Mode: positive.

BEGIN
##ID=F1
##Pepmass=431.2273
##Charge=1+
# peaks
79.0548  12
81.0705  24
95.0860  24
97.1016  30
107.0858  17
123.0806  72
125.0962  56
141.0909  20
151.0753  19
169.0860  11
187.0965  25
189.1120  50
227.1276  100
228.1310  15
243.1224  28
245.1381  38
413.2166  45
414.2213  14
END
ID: Best ion formula, uncertain: C21H35O9+. RT 227 s.
Peak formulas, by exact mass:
- 79.0548 = C6H7+
- 81.0705 = C6H9+
- 95.0860 = C7H11+
- 97.1016 = C7H13+
- 107.0858 = C8H11+
- 123.0806 = C8H11O+
- 125.0962 = C8H13O+
- 141.0909 = C8H13O2+
- 151.0753 = C9H11O2+
- 169.0860 = C9H13O3+
- 187.0965 = C9H15O4+
- 189.1120 = C9H17O4+
- 227.1276 = C12H19O4+
- 243.1224 = C12H19O5+ loss of C9H16O4
- 245.1381 = C12H21O5+ loss of C9H14O4
- 413.2166 = C21H33O8+ loss of H2O

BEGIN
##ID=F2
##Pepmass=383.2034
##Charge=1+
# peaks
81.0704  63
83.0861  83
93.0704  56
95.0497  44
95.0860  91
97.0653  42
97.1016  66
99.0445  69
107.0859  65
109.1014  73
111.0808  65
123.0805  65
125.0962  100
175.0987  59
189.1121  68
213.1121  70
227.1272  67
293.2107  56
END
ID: Small ions: 111.0808 C7H11O+, 109.1014 C8H13+, 107.0859 C8H11+, 99.0445 C5H7O2+, 97.1016 C7H13+, 97.0653 C6H9O+, 95.0860 C7H11+, 95.0497 C6H7O+, 93.0704 C7H9+, 83.0861 C6H11+, 81.0704 C6H9+. Tentative formulas, best first: C18H32NaO7+ (91% of fragment height). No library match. RT 227 s.

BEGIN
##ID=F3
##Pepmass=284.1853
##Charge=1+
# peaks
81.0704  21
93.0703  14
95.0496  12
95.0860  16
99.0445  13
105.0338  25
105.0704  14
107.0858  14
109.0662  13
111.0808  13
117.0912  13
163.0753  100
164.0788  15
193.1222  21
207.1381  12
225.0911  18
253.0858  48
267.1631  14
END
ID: Best ion formula, uncertain: C15H26NO4+. RT 228 s.
Ranked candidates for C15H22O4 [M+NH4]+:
- 4,8-Dihydroxyeudesm-7(11)-en-12,8-olide, CC1=C2CC3C(C)(O)CCCC3(C)CC2(O)OC1=O: 0.14
- something else: 0.86
Peak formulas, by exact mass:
- 81.0704 = C6H9+
- 93.0703 = C7H9+ loss of C8H17NO4
- 95.0496 = C6H7O+ loss of C9H19NO3
- 95.0860 = C7H11+ loss of C8H15NO4
- 99.0445 = C5H7O2+ loss of C10H19NO2
- 105.0338 = C7H5O+ loss of C8H21NO3
- 105.0704 = C8H9+ loss of C7H17NO4
- 107.0858 = C8H11+ loss of C7H15NO4
- 111.0808 = C7H11O+ loss of C8H15NO3
- 117.0912 = C6H13O2+ loss of C9H13NO2
- 193.1222 = C12H17O2+ loss of C3H9NO2
- 207.1381 = C13H19O2+ loss of C2H7NO2

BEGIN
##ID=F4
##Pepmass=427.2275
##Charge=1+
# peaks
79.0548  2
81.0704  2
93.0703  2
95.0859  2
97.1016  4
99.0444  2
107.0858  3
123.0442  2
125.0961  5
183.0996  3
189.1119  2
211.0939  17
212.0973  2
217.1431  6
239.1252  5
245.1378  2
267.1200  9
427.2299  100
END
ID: Best ion formula, uncertain: C20H36NaO8+. RT 228 s.
Peak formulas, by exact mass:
- 79.0548 = C6H7+
- 81.0704 = C6H9+
- 93.0703 = C7H9+
- 95.0859 = C7H11+
- 97.1016 = C7H13+
- 99.0444 = C5H7O2+
- 107.0858 = C8H11+
- 123.0442 = C7H7O2+
- 125.0961 = C8H13O+
- 183.0996 = C8H16NaO3+
- 189.1119 = C9H17O4+
- 211.0939 = C9H16NaO4+
- 217.1431 = C11H21O4+
- 239.1252 = C11H20NaO4+ loss of C9H16O4
- 245.1378 = C12H21O5+ loss of C8H15NaO3
- 267.1200 = C12H20NaO5+ loss of C8H16O3
- 427.2299 = precursor

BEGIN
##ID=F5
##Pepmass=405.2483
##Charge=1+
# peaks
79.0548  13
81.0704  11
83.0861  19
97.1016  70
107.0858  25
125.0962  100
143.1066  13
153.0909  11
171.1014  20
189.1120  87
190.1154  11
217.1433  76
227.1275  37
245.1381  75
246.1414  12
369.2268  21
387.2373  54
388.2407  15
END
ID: Best ion formula, uncertain: C20H37O8+. RT 228 s.
Peak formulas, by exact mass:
- 79.0548 = C6H7+
- 81.0704 = C6H9+
- 83.0861 = C6H11+
- 97.1016 = C7H13+
- 107.0858 = C8H11+
- 125.0962 = C8H13O+
- 143.1066 = C8H15O2+
- 153.0909 = C9H13O2+
- 171.1014 = C9H15O3+
- 189.1120 = C9H17O4+
- 217.1433 = C11H21O4+ loss of C9H16O4
- 227.1275 = C12H19O4+ loss of C8H18O4
- 245.1381 = C12H21O5+ loss of C8H16O3
- 369.2268 = C20H33O6+ loss of 2 H2O
- 387.2373 = C20H35O7+ loss of H2O

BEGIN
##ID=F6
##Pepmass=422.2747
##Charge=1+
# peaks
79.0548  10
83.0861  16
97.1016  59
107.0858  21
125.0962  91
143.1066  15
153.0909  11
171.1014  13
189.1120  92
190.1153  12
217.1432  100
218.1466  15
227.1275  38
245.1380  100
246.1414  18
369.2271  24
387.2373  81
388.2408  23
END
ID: Best ion formula, uncertain: C20H40NO8+. RT 229 s.
Peak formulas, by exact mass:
- 79.0548 = C6H7+
- 83.0861 = C6H11+
- 97.1016 = C7H13+
- 107.0858 = C8H11+
- 125.0962 = C8H13O+
- 143.1066 = C8H15O2+
- 153.0909 = C9H13O2+
- 171.1014 = C9H15O3+
- 189.1120 = C9H17O4+
- 217.1432 = C11H21O4+
- 227.1275 = C12H19O4+ loss of C8H21NO4
- 245.1380 = C12H21O5+ loss of C8H19NO3
- 369.2271 = C20H33O6+ loss of 2 H2O + NH3
- 387.2373 = C20H35O7+ loss of H2O + NH3

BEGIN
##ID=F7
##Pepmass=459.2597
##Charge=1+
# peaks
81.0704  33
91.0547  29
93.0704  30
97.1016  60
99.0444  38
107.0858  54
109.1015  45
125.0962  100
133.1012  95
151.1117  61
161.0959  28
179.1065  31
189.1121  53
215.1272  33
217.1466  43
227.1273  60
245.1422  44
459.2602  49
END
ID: Best ion formula, uncertain: C23H39O9+. RT 230 s.
Peak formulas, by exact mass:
- 81.0704 = C6H9+
- 91.0547 = C7H7+
- 93.0704 = C7H9+
- 97.1016 = C7H13+
- 99.0444 = C5H7O2+
- 107.0858 = C8H11+
- 109.1015 = C8H13+
- 125.0962 = C8H13O+
- 133.1012 = C10H13+
- 151.1117 = C10H15O+
- 161.0959 = C11H13O+
- 179.1065 = C11H15O2+
- 189.1121 = C9H17O4+
- 215.1272 = C11H19O4+
- 227.1273 = C12H19O4+
- 459.2602 = precursor

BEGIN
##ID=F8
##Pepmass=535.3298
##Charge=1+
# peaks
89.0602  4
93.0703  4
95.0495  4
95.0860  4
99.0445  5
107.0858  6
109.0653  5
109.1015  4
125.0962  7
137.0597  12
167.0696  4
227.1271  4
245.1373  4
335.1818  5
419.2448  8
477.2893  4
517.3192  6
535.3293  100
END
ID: Neutral losses: H2O to 517.3192. Tentative formulas, best first: C27H51O8S+ (95% of fragment height); C29H48N2O5P+ (95% of fragment height). If right, neutral C27H50O8S, [M+H]+. Under C27H51O8S+: assigned ions: 517.3192 C27H49O7S+, 477.2893 C24H45O7S+, 419.2448 C21H39O6S+, 227.1271 C12H19O4+, 167.0696 C9H11O3+, 137.0597 C8H9O2+, 125.0962 C8H13O+, 109.1015 C8H13+, 109.0653 C7H9O+, 107.0858 C8H11+, 99.0445 C5H7O2+, 95.0860 C7H11+, 95.0495 C6H7O+, 93.0703 C7H9+. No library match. RT 230 s.

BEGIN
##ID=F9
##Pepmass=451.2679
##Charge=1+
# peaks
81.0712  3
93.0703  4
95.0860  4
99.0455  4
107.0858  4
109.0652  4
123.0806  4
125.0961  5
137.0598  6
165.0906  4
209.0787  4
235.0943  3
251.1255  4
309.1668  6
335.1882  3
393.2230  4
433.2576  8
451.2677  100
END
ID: Neutral losses: H2O to 433.2576. Small ions: 109.0652 C7H9O+, 107.0858 C8H11+, 95.0860 C7H11+, 93.0703 C7H9+. Tentative formulas, best first: C23H40NaO7+ (86% of fragment height). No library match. RT 231 s.

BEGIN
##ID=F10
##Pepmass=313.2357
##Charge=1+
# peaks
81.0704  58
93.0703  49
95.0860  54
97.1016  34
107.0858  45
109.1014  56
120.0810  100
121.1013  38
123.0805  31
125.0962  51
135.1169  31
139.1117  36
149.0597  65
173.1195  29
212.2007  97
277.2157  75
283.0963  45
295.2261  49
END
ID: Neutral losses: H2O to 295.2261, 2 H2O to 277.2157. Small ions: 135.1169 C10H15+, 121.1013 C9H13+, 120.0810 C8H10N+, 109.1014 C8H13+, 107.0858 C8H11+, 97.1016 C7H13+, 95.0860 C7H11+, 93.0703 C7H9+, 81.0704 C6H9+. Commonly read as 120.0810 (phenylalanine immonium), though other structures fit. No formula scored well. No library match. RT 231 s.

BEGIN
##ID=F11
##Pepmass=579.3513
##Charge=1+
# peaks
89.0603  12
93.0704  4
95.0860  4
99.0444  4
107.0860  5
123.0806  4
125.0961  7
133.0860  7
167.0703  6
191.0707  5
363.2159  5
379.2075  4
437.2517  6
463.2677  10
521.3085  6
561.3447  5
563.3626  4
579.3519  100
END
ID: Best ion formula, uncertain: C32H51O9+. This scan alone may not settle the call. RT 232 s.
Peak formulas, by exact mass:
- 93.0704 = C7H9+
- 95.0860 = C7H11+
- 99.0444 = C5H7O2+
- 107.0860 = C8H11+
- 123.0806 = C8H11O+
- 125.0961 = C8H13O+
- 167.0703 = C9H11O3+
- 191.0707 = C11H11O3+
- 363.2159 = C21H31O5+
- 437.2517 = C24H37O7+ loss of C8H14O2
- 463.2677 = C26H39O7+ loss of C6H12O2
- 521.3085 = C29H45O8+ loss of C3H6O
- 561.3447 = C32H49O8+ loss of H2O
- 579.3519 = precursor

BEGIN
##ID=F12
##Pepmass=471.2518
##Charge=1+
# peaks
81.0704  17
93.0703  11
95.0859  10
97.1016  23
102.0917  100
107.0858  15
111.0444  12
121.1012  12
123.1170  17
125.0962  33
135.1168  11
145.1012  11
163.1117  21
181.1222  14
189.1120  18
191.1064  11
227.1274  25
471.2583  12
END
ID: Small ions: 145.1012 C11H13+, 135.1168 C10H15+, 123.1170 C9H15+, 121.1012 C9H13+, 111.0444 C6H7O2+, 107.0858 C8H11+, 102.0917 C5H12NO+, 97.1016 C7H13+, 95.0859 C7H11+, 93.0703 C7H9+, 81.0704 C6H9+. Tentative formulas, best first: C23H39N2O6S+ (100% of fragment height). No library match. RT 233 s.

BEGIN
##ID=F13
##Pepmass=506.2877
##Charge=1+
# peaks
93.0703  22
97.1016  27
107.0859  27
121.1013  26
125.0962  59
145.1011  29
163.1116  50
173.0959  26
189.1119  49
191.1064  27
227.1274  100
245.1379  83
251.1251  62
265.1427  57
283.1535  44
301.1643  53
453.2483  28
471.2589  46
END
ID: Small ions: 145.1011 C11H13+, 121.1013 C9H13+, 107.0859 C8H11+, 97.1016 C7H13+, 93.0703 C7H9+. No formula scored well. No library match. RT 233 s.

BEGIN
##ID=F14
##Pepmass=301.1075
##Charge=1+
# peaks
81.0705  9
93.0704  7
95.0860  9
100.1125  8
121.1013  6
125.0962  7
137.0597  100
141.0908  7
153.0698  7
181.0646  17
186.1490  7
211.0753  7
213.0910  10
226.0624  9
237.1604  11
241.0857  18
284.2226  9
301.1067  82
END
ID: Best ion formula, uncertain: C17H17O5+. RT 234 s.
Ranked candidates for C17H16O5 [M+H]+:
- 2,3-bis(4-hydroxy-3-methoxyphenyl)prop-2-enal, COc1cc(C=C(C=O)c2ccc(O)c(OC)c2)ccc1O: 0.08
- COc1cc(C=Cc2cc(C=O)c(O)c(OC)c2)ccc1O: 0.04
- something else: 0.88
Peak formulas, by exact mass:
- 81.0705 = C6H9+
- 93.0704 = C7H9+
- 95.0860 = C7H11+
- 121.1013 = C9H13+ loss of C8H4O5
- 137.0597 = C8H9O2+ loss of C9H8O3
- 153.0698 = C12H9+ loss of C5H8O5
- 181.0646 = C13H9O+ loss of C4H8O4
- 211.0753 = C14H11O2+ loss of C3H6O3
- 213.0910 = C14H13O2+ loss of C3H4O3
- 241.0857 = C15H13O3+ loss of C2H4O2
- 301.1067 = precursor

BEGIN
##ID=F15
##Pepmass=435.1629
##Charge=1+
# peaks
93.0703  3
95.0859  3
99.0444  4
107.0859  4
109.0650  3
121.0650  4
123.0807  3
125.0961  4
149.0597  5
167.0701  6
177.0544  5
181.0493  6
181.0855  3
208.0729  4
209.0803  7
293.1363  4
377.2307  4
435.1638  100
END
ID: Best ion formula, uncertain: C20H28NaO9+. This scan alone may not settle the call. RT 235 s.
Peak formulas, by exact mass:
- 93.0703 = C7H9+
- 95.0859 = C7H11+
- 99.0444 = C5H7O2+
- 107.0859 = C8H11+
- 109.0650 = C7H9O+
- 121.0650 = C8H9O+
- 123.0807 = C8H11O+
- 125.0961 = C8H13O+
- 149.0597 = C9H9O2+
- 167.0701 = C9H11O3+
- 177.0544 = C10H9O3+
- 181.0493 = C9H9O4+
- 181.0855 = C10H13O3+
- 208.0729 = C11H12O4+•
- 209.0803 = C11H13O4+
- 293.1363 = C14H22NaO5+ loss of C6H6O4
- 435.1638 = precursor

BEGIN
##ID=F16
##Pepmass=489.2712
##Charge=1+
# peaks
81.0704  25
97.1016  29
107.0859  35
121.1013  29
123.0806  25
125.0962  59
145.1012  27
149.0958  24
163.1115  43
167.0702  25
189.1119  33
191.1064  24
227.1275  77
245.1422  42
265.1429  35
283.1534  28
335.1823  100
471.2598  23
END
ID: The ion is C24H41O10+. RT 235 s.
Peak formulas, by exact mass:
- 81.0704 = C6H9+
- 97.1016 = C7H13+
- 107.0859 = C8H11+
- 121.1013 = C9H13+
- 123.0806 = C8H11O+
- 125.0962 = C8H13O+
- 145.1012 = C11H13+
- 149.0958 = C10H13O+
- 163.1115 = C11H15O+
- 167.0702 = C9H11O3+
- 189.1119 = C9H17O4+
- 191.1064 = C12H15O2+
- 227.1275 = C12H19O4+
- 265.1429 = C15H21O4+
- 283.1534 = C15H23O5+
- 471.2598 = C24H39O9+ loss of H2O

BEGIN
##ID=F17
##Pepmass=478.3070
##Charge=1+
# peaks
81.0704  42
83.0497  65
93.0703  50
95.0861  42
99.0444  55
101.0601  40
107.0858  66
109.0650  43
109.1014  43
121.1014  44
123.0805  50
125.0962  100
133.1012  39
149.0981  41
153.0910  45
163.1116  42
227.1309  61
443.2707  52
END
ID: Neutral losses: H2O + NH3 to 443.2707. Small ions: 133.1012 C10H13+, 121.1014 C9H13+, 109.1014 C8H13+, 109.0650 C7H9O+, 107.0858 C8H11+, 101.0601 C5H9O2+, 99.0444 C5H7O2+, 95.0861 C7H11+, 93.0703 C7H9+, 83.0497 C5H7O+, 81.0704 C6H9+. No formula scored well. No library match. RT 235 s.

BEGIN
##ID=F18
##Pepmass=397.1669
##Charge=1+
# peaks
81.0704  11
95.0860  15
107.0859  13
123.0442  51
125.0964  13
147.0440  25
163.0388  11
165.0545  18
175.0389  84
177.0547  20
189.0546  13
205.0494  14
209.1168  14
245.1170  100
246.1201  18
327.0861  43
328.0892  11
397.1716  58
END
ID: Small ions: 125.0964 C8H13O+, 107.0859 C8H11+, 95.0860 C7H11+, 81.0704 C6H9+. No formula scored well. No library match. RT 236 s.

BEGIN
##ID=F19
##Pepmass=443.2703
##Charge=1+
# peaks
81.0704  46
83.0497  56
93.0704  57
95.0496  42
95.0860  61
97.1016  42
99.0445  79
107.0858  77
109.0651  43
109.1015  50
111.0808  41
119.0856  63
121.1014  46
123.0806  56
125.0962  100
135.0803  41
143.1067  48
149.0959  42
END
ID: Small ions: 123.0806 C8H11O+, 121.1014 C9H13+, 119.0856 C9H11+, 111.0808 C7H11O+, 109.1015 C8H13+, 109.0651 C7H9O+, 107.0858 C8H11+, 99.0445 C5H7O2+, 97.1016 C7H13+, 95.0860 C7H11+, 95.0496 C6H7O+, 93.0704 C7H9+, 83.0497 C5H7O+, 81.0704 C6H9+. No formula scored well. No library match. RT 236 s.

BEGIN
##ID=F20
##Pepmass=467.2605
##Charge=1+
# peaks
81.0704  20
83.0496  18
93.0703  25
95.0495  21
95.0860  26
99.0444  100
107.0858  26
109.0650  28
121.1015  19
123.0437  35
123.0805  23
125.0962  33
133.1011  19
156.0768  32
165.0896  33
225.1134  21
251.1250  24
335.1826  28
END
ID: Small ions: 133.1011 C10H13+, 121.1015 C9H13+, 109.0650 C7H9O+, 107.0858 C8H11+, 99.0444 C5H7O2+, 95.0860 C7H11+, 95.0495 C6H7O+, 93.0703 C7H9+, 83.0496 C5H7O+, 81.0704 C6H9+. No formula scored well. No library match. RT 237 s.

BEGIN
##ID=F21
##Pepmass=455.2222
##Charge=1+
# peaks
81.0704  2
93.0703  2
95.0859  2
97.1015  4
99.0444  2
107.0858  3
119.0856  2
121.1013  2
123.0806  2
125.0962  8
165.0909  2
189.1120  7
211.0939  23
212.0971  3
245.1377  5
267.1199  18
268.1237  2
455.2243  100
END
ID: Best ion formula, uncertain: C21H36NaO9+. RT 237 s.
Peak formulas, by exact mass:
- 81.0704 = C6H9+
- 93.0703 = C7H9+
- 95.0859 = C7H11+
- 97.1015 = C7H13+
- 99.0444 = C5H7O2+
- 107.0858 = C8H11+
- 119.0856 = C9H11+
- 121.1013 = C9H13+
- 123.0806 = C8H11O+
- 125.0962 = C8H13O+
- 165.0909 = C10H13O2+
- 189.1120 = C9H17O4+
- 211.0939 = C9H16NaO4+
- 245.1377 = C12H21O5+
- 267.1199 = C12H20NaO5+ loss of C9H16O4
- 455.2243 = precursor

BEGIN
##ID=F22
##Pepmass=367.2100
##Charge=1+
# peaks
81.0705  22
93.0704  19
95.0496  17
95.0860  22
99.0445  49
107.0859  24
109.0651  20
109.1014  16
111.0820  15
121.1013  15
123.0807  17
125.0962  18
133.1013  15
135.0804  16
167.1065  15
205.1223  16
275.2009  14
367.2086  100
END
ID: Small ions: 133.1013 C10H13+, 123.0807 C8H11O+, 121.1013 C9H13+, 109.1014 C8H13+, 109.0651 C7H9O+, 107.0859 C8H11+, 99.0445 C5H7O2+, 95.0860 C7H11+, 95.0496 C6H7O+, 93.0704 C7H9+, 81.0705 C6H9+. Tentative formulas, best first: C20H31O6+ (87% of fragment height). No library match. RT 239 s.

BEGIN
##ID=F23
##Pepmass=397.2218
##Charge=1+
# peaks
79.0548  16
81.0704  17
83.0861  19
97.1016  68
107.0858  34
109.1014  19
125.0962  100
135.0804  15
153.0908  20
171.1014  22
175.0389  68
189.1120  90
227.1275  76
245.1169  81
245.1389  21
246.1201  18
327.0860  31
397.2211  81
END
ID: Best ion formula, uncertain: C21H33O7+. Possibly formed in the source. RT 239 s.
Peak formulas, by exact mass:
- 79.0548 = C6H7+
- 81.0704 = C6H9+
- 83.0861 = C6H11+
- 97.1016 = C7H13+
- 107.0858 = C8H11+
- 109.1014 = C8H13+
- 125.0962 = C8H13O+
- 135.0804 = C9H11O+
- 153.0908 = C9H13O2+
- 171.1014 = C9H15O3+
- 175.0389 = C10H7O3+
- 189.1120 = C9H17O4+
- 227.1275 = C12H19O4+ loss of C9H14O3
- 245.1389 = C12H21O5+ loss of C9H12O2
- 397.2211 = precursor

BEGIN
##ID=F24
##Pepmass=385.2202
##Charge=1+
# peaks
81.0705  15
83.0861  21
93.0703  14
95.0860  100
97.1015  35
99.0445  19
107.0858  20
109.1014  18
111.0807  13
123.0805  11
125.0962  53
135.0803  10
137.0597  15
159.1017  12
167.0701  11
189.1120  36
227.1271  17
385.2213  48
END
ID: Best ion formula, uncertain: C20H33O7+. This ion alone may not settle the call. RT 240 s.
Peak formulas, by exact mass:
- 81.0705 = C6H9+
- 83.0861 = C6H11+
- 93.0703 = C7H9+
- 95.0860 = C7H11+
- 97.1015 = C7H13+
- 99.0445 = C5H7O2+
- 107.0858 = C8H11+
- 109.1014 = C8H13+
- 111.0807 = C7H11O+
- 123.0805 = C8H11O+
- 125.0962 = C8H13O+
- 135.0803 = C9H11O+
- 137.0597 = C8H9O2+
- 159.1017 = C8H15O3+
- 167.0701 = C9H11O3+
- 189.1120 = C9H17O4+ loss of C11H16O3
- 227.1271 = C12H19O4+ loss of C8H14O3
- 385.2213 = precursor

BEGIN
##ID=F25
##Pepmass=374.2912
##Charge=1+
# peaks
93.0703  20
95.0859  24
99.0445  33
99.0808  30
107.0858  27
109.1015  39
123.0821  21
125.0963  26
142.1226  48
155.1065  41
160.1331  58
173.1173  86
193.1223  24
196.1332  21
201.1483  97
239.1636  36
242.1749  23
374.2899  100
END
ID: Best ion formula, uncertain: C20H40NO5+. RT 240 s.
Peak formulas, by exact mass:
- 93.0703 = C7H9+
- 95.0859 = C7H11+
- 99.0445 = C5H7O2+
- 99.0808 = C6H11O+
- 107.0858 = C8H11+
- 109.1015 = C8H13+
- 125.0963 = C8H13O+
- 142.1226 = C8H16NO+
- 155.1065 = C9H15O2+
- 160.1331 = C8H18NO2+
- 173.1173 = C9H17O3+
- 193.1223 = C12H17O2+ loss of C8H23NO3
- 196.1332 = C11H18NO2+ loss of C9H22O3
- 201.1483 = C11H21O3+ loss of C9H19NO2
- 242.1749 = C13H24NO3+ loss of C7H16O2
- 374.2899 = precursor

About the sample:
Sample origin: Homo sapiens
Acquired on: Q Exactive
Material: skin swab
Title: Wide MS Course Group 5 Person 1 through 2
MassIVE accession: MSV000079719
